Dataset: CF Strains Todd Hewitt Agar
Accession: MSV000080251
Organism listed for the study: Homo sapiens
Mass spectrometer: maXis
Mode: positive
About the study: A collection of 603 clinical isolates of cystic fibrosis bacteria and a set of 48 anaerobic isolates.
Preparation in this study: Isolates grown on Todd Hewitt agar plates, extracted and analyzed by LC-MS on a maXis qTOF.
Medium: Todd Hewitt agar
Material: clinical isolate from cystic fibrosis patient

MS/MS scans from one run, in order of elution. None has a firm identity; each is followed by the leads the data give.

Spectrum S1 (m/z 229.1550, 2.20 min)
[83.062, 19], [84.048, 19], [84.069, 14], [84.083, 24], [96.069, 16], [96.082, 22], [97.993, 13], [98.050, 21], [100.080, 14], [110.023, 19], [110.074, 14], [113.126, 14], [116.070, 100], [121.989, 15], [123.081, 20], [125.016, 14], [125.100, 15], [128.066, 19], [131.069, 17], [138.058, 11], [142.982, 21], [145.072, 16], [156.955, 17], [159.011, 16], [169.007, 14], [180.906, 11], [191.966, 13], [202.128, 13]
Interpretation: Fragments with one fitting formula: 123.081 C8H11O+, 116.070 C5H10NO2+. Formula candidates: C11H21N2O3+ (39% of fragment height).

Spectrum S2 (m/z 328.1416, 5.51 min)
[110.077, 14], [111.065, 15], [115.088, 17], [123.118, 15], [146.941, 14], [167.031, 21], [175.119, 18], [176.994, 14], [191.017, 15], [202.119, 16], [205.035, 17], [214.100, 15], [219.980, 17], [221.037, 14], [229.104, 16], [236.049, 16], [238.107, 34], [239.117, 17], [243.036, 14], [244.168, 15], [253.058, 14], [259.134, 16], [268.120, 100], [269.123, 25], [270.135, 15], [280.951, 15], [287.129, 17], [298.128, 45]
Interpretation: Neutral losses: C2H4O2 to 268.120. Fragments with one fitting formula: 111.065 C4H7N4+.

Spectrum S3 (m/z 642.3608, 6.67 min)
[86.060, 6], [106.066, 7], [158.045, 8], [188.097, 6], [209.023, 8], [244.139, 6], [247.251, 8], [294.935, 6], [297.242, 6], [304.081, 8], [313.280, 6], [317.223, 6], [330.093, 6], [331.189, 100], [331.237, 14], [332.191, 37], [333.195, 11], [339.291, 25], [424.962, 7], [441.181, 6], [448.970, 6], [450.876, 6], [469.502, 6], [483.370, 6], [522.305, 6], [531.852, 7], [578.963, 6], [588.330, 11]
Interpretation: Neutral losses: 3 H2O to 588.330. Fragments with one fitting formula: 106.066 C7H8N+, 86.060 C4H8NO+.

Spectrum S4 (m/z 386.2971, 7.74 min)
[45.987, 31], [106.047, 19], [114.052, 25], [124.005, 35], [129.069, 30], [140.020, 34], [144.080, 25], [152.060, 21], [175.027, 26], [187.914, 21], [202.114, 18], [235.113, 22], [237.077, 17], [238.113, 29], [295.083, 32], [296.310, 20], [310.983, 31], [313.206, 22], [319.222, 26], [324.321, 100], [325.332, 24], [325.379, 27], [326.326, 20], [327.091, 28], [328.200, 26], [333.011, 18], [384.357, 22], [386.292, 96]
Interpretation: Fragments with one fitting formula: 144.080 C10H10N+, 129.069 C10H9+.

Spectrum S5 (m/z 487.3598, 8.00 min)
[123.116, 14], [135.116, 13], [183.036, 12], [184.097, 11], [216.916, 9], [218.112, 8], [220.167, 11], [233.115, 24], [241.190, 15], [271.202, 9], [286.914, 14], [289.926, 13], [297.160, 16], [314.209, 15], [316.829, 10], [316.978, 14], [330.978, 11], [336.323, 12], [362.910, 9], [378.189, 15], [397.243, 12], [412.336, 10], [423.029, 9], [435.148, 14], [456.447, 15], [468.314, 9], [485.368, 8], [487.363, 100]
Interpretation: Fragments with one fitting formula: 135.116 C10H15+, 123.116 C9H15+.

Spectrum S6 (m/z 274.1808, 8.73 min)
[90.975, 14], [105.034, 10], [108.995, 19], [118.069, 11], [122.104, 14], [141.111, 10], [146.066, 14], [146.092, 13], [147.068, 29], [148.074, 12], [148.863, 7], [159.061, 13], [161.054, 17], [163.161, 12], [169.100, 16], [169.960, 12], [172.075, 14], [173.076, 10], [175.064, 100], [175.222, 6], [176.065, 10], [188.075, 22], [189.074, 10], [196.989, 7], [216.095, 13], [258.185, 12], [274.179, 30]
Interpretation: C17H24NO2+; most likely C17H23NO2 as [M+H]+. No structure assigned.
